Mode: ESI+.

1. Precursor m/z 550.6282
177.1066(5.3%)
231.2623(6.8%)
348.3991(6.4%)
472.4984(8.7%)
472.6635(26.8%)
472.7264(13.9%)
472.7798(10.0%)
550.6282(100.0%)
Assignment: Best ion formula, uncertain: C38H80N+. RT 82.5 min.

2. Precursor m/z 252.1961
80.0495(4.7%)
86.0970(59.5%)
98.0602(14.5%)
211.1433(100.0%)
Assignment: Main product ions: 98.0602 C5H8NO+, 86.0970 C5H12N+. Best ion formula, uncertain: C15H26NO2+. Much of the strong signal is not assigned to this ion. RT 88.2 min.

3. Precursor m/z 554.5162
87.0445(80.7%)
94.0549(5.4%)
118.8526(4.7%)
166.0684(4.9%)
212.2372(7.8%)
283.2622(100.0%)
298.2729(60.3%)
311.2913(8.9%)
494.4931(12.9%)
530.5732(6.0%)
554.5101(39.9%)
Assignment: Main product ions: 283.2622 C18H35O2+, 87.0445 C4H7O2+. Likely formula C34H67NO4 ([M+H]+, ion C34H68NO4+). Likely class: Fatty Acyls. RT 80.4 min.
Possible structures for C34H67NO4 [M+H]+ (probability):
CCCCCCCCCCCCCCCC(=O)OCCN(CCCCCCCCCCCC)CCOC(C)=O (in silico) (0.12)
not listed (0.88)

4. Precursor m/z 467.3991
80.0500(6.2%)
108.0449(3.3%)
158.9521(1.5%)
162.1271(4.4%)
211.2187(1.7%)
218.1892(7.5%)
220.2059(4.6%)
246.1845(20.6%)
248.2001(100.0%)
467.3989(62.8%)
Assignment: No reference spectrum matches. Tentative formulas, best first: C31H51N2O+ 0.83. Top candidate: [M+H]+ of C31H50N2O. Assuming C31H51N2O+: assigned ions: 248.2001 C16H26NO+, 246.1845 C16H24NO+, 218.1892 C15H24N+, 80.0500 C5H6N+. RT 84.5 min.

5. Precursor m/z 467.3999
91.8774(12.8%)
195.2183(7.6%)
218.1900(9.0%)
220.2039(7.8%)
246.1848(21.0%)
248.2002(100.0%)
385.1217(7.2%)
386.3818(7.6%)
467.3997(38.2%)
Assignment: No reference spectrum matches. Tentative formulas, best first: C31H51N2O+ 0.49. RT 84.5 min.

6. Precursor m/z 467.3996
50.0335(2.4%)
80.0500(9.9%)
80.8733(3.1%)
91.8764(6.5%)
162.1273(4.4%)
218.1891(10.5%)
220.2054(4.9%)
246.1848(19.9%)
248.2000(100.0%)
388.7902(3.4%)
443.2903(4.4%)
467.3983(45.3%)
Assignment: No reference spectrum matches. Tentative formulas, best first: C31H51N2O+ 0.82. Top candidate: [M+H]+ of C31H50N2O. Assuming C31H51N2O+: peaks explained: 248.2000 C16H26NO+, 246.1848 C16H24NO+. RT 84.5 min.

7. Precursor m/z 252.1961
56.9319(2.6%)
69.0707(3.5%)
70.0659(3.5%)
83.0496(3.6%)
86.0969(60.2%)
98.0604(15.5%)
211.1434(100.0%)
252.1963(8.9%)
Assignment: Peaks explained: 98.0604 C5H8NO+, 86.0969 C5H12N+. Best ion formula, uncertain: C15H26NO2+. Much of the strong signal is not assigned to this ion. RT 88.3 min.

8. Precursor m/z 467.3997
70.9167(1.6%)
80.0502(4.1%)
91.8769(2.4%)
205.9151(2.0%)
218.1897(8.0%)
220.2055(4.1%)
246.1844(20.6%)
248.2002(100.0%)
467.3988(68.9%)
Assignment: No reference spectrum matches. Tentative formulas, best first: C31H51N2O+ 0.80. Top candidate: [M+H]+ of C31H50N2O. Assuming C31H51N2O+: peaks explained: 248.2002 C16H26NO+, 246.1844 C16H24NO+. RT 84.6 min.

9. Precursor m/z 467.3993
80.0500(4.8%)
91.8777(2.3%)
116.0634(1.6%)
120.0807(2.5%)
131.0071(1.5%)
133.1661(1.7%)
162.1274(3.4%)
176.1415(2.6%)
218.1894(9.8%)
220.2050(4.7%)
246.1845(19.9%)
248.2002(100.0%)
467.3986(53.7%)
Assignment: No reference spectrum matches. Tentative formulas, best first: C31H51N2O+ 0.74. Top candidate: [M+H]+ of C31H50N2O. Assuming C31H51N2O+: fragments: 248.2002 C16H26NO+, 246.1845 C16H24NO+, 218.1894 C15H24N+, 80.0500 C5H6N+. RT 84.6 min.

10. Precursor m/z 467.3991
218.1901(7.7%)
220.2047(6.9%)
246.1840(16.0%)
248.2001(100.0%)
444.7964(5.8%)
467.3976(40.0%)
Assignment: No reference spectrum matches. Tentative formulas, best first: C31H51N2O+ 0.79. Top candidate: [M+H]+ of C31H50N2O. Assuming C31H51N2O+: main product ions: 248.2001 C16H26NO+, 246.1840 C16H24NO+, 220.2047 C15H26N+, 218.1901 C15H24N+. RT 84.6 min.

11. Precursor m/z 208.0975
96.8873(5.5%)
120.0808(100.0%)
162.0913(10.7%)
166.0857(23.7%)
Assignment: Peaks explained: 166.0857 C9H12NO2+, 120.0808 C8H10N+. [M+H]+ of C11H13NO3; probably N-acetylphenylalanine, CC(=O)NC(Cc1ccccc1)C(=O)O or a near isomer. Likely class: Carboxylic acids and derivatives. RT 80.0 min.
Possible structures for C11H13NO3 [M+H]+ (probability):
N-acetylphenylalanine, CC(=O)NC(Cc1ccccc1)C(=O)O (0.46)
not listed (0.54)

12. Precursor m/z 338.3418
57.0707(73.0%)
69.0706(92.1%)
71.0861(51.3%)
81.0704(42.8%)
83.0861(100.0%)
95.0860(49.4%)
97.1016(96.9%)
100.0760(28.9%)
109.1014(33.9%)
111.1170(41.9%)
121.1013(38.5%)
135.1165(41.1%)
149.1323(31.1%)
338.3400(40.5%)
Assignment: Likely formula C22H43NO ([M+H]+, ion C22H44NO+). RT 81.9 min.

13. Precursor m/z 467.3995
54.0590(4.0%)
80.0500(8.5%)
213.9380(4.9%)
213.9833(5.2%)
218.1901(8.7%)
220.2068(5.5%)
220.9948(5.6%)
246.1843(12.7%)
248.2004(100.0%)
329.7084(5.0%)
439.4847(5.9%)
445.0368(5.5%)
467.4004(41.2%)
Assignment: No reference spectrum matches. Tentative formulas, best first: C31H51N2O+ 0.71. Top candidate: [M+H]+ of C31H50N2O. Assuming C31H51N2O+: fragment formulas: 248.2004 C16H26NO+, 246.1843 C16H24NO+, 218.1901 C15H24N+. RT 84.5 min.

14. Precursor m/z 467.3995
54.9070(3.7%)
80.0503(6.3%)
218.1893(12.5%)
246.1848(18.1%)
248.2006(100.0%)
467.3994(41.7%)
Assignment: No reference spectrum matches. Tentative formulas, best first: C31H51N2O+ 0.78. Top candidate: [M+H]+ of C31H50N2O. Assuming C31H51N2O+: fragments: 248.2006 C16H26NO+, 246.1848 C16H24NO+, 218.1893 C15H24N+, 80.0503 C5H6N+. RT 84.5 min.

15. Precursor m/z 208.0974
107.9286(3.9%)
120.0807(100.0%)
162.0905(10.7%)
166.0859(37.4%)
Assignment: Assigned ions: 166.0859 C9H12NO2+, 162.0905 C10H12NO+, 120.0807 C8H10N+. [M+H]+ of C11H13NO3; probably N-acetylphenylalanine, CC(=O)NC(Cc1ccccc1)C(=O)O or a near isomer. RT 88.2 min.
Possible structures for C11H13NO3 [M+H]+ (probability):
N-acetylphenylalanine, CC(=O)NC(Cc1ccccc1)C(=O)O (0.46)
not listed (0.54)

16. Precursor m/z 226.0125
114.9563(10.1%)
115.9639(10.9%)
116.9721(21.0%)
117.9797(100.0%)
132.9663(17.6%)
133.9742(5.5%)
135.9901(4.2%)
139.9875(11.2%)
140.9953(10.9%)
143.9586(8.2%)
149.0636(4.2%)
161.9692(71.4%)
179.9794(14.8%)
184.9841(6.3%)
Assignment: Likely inorganic or metal-containing ion. RT 88.3 min.

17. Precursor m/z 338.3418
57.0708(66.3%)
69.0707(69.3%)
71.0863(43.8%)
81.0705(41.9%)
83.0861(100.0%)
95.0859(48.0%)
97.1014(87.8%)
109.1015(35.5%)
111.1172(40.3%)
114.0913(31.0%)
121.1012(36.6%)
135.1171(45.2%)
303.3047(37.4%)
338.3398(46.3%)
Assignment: Main product ions: 135.1171 C10H15+, 97.1014 C7H13+, 95.0859 C7H11+, 83.0861 C6H11+, 69.0707 C5H9+, 57.0708 C4H9+. Likely formula C22H43NO ([M+H]+, ion C22H44NO+). Likely class: Fatty Acyls. RT 81.8 min.

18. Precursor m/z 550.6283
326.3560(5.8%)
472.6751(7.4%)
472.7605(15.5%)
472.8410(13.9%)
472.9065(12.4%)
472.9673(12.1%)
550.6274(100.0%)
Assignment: Best ion formula, uncertain: C38H80N+. RT 85.5 min.

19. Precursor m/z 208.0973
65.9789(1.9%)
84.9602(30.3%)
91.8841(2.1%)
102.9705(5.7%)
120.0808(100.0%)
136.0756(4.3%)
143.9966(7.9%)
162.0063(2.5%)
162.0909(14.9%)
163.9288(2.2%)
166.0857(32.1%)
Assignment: Fragment formulas: 166.0857 C9H12NO2+, 162.0909 C10H12NO+, 136.0756 C8H10NO+, 120.0808 C8H10N+. Tentatively N-acetylphenylalanine, CC(=O)NC(Cc1ccccc1)C(=O)O (C11H13NO3, [M+H]+). RT 88.3 min.
Possible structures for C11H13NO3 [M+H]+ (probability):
N-acetylphenylalanine, CC(=O)NC(Cc1ccccc1)C(=O)O (0.52)
not listed (0.48)

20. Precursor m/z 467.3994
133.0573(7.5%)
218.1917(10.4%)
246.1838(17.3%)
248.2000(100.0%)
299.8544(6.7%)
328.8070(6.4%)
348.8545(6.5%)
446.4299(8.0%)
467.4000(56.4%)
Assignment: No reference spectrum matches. Tentative formulas, best first: C31H51N2O+ 0.49. RT 84.5 min.

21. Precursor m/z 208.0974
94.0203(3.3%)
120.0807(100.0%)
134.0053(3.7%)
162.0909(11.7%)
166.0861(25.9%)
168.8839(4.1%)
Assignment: Fragment formulas: 166.0861 C9H12NO2+, 162.0909 C10H12NO+, 120.0807 C8H10N+. [M+H]+ of C11H13NO3; probably N-acetylphenylalanine, CC(=O)NC(Cc1ccccc1)C(=O)O or a near isomer. Likely class: Carboxylic acids and derivatives. RT 88.3 min.
Possible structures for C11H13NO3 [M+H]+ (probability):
N-acetylphenylalanine, CC(=O)NC(Cc1ccccc1)C(=O)O (0.46)
not listed (0.54)

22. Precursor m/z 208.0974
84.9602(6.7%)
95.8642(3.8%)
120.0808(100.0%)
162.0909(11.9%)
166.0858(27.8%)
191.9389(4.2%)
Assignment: Assigned ions: 166.0858 C9H12NO2+, 162.0909 C10H12NO+, 120.0808 C8H10N+. [M+H]+ of C11H13NO3; probably N-acetylphenylalanine, CC(=O)NC(Cc1ccccc1)C(=O)O or a near isomer. Likely class: Carboxylic acids and derivatives. RT 88.3 min.
Possible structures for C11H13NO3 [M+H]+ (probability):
N-acetylphenylalanine, CC(=O)NC(Cc1ccccc1)C(=O)O (0.46)
not listed (0.54)

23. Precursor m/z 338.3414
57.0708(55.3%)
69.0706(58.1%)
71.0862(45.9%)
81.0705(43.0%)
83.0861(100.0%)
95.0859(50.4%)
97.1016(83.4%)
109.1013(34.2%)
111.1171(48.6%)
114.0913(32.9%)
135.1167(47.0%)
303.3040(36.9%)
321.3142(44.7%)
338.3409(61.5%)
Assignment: Fragments: 97.1016 C7H13+, 83.0861 C6H11+, 69.0706 C5H9+. Likely formula C22H43NO ([M+H]+, ion C22H44NO+). RT 81.8 min.

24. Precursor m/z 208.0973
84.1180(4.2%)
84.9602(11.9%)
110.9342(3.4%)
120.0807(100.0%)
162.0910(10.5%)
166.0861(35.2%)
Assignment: Peaks explained: 166.0861 C9H12NO2+, 162.0910 C10H12NO+, 120.0807 C8H10N+. [M+H]+ of C11H13NO3; probably N-acetylphenylalanine, CC(=O)NC(Cc1ccccc1)C(=O)O or a near isomer. Likely class: Carboxylic acids and derivatives. RT 88.3 min.
Possible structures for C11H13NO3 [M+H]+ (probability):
N-acetylphenylalanine, CC(=O)NC(Cc1ccccc1)C(=O)O (0.46)
not listed (0.54)

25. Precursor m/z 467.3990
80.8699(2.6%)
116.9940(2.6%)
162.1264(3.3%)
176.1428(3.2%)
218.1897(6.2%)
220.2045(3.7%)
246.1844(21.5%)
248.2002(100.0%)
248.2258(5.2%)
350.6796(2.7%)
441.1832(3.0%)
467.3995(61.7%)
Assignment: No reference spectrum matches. Tentative formulas, best first: C31H51N2O+ 0.87. Top candidate: [M+H]+ of C31H50N2O. Assuming C31H51N2O+: peaks explained: 248.2002 C16H26NO+, 246.1844 C16H24NO+. RT 84.6 min.

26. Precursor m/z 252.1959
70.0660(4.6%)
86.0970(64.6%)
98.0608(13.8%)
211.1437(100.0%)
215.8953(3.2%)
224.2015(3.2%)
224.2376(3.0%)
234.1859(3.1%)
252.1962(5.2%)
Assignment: Fragments: 98.0608 C5H8NO+, 86.0970 C5H12N+, 70.0660 C4H8N+. The ion is C15H26NO2+. Much of the strong signal is not assigned to this ion. RT 88.3 min.

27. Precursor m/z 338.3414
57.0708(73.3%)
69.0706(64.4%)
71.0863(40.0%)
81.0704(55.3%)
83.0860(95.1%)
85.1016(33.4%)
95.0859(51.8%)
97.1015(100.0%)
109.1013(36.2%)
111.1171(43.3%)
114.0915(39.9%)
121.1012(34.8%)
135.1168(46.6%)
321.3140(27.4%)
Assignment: Fragment formulas: 97.1015 C7H13+, 95.0859 C7H11+, 83.0860 C6H11+, 81.0704 C6H9+, 69.0706 C5H9+, 57.0708 C4H9+. Likely formula C22H43NO ([M+H]+, ion C22H44NO+). Likely class: Fatty Acyls. RT 81.8 min.

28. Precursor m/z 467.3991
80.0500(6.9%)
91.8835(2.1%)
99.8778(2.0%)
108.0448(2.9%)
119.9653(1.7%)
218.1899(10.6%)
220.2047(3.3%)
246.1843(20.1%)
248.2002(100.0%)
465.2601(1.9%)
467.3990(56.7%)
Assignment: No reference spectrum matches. Tentative formulas, best first: C31H51N2O+ 0.84. Top candidate: [M+H]+ of C31H50N2O. Low-mass fragments fit 80.0500 C5H6N+. RT 84.5 min.

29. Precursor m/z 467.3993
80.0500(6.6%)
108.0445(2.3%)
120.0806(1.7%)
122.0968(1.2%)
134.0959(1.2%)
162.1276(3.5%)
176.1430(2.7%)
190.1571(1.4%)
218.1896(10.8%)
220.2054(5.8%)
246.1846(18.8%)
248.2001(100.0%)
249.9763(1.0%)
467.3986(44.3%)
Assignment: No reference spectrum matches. Tentative formulas, best first: C31H51N2O+ 0.81. Top candidate: [M+H]+ of C31H50N2O. Assuming C31H51N2O+: fragments: 248.2001 C16H26NO+, 246.1846 C16H24NO+, 218.1896 C15H24N+. RT 84.6 min.

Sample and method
Organism or sample type: Streptomyces coelicolor
Acquired on: Diones UltiMate 3000
Preparation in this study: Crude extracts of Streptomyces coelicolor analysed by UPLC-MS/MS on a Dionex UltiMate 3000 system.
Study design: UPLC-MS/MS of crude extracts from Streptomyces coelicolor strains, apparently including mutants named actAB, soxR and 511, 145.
Project: Streptomyces data August 2019
